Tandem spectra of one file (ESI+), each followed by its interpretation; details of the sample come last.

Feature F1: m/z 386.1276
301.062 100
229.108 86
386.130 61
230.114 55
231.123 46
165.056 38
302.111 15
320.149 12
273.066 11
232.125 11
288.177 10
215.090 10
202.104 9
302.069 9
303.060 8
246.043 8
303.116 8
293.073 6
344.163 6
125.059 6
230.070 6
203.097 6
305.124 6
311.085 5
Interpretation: Likely formula C18H19N5O3S ([M+H]+, ion C18H20N5O3S+). A better scan would help confirm this. RT 353 s.

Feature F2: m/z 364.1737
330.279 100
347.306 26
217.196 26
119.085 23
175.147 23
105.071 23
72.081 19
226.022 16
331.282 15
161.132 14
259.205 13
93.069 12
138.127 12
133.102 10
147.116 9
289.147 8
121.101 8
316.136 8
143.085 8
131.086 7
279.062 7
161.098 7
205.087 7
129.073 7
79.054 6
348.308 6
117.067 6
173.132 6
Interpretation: By mass alone: 133.102 C10H13+, 131.086 C10H11+, 105.071 C8H9+, 79.054 C6H7+, 72.081 C4H10N+. No formula scored well. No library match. RT 348 s.

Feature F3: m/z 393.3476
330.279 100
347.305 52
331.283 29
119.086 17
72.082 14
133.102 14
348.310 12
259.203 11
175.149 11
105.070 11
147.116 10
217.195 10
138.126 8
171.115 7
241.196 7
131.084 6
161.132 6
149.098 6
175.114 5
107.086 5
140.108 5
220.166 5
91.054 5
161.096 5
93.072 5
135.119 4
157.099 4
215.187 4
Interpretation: Precursor loses C2H6O to 347.305. Fragments: 347.305 C22H39N2O+, 330.279 C22H36NO+, 175.149 C13H19+, 133.102 C10H13+, 119.086 C9H11+, 72.082 C4H10N+. Ion formula probably C24H45N2O2+. RT 388 s.

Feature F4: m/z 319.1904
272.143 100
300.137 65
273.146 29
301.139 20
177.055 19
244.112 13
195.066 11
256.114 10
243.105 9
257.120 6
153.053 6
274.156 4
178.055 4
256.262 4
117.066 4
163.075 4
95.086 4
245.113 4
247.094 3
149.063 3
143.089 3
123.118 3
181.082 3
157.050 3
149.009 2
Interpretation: Fragment formulas: 257.120 C16H17O3+, 195.066 C10H11O4+, 177.055 C10H9O3+. Ion formula probably C19H27O4+. RT 350 s.

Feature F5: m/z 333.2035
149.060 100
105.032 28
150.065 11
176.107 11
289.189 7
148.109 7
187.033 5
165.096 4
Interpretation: Ion formula probably C20H29O4+. A better scan would help confirm this. RT 358 s.
Structure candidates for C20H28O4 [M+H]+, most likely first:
- 0.13 Hulupone, CC(C)=CCC1(CC=C(C)C)C(=O)C(O)=C(C(=O)CC(C)C)C1=O
- 0.87 none of these

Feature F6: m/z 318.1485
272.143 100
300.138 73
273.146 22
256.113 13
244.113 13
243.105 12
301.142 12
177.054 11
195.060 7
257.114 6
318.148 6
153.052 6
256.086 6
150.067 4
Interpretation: Precursor loses H2O to 300.138, CH2O2 to 272.143. Peaks explained: 300.138 C21H18NO+, 272.143 C20H18N+. Likely formula C21H19NO2 ([M+H]+, ion C21H20NO2+). RT 351 s.

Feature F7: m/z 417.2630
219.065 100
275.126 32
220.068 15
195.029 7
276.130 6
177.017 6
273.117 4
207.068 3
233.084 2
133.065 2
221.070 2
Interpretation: Likely formula C25H36O5 ([M+H]+, ion C25H37O5+). RT 417 s.

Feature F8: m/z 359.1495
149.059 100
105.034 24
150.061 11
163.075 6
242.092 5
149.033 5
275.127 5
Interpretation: Likely Triethylene glycol dibenzoate, O=C(OCCOCCOCCOC(=O)c1ccccc1)c1ccccc1 (C20H22O6, [M+H]+). RT 395 s.
Structure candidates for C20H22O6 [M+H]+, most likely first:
- 0.89 Triethylene glycol dibenzoate, O=C(OCCOCCOCCOC(=O)c1ccccc1)c1ccccc1
- 0.11 none of these

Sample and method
Source given for the study: food metagenome
Mass spectrometer: maXis
Method: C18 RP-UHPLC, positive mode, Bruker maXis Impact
Extract: ethanol extraction
Material: berliner weisse beer
Beverage category: wheat beer
Title: GFOP beverage
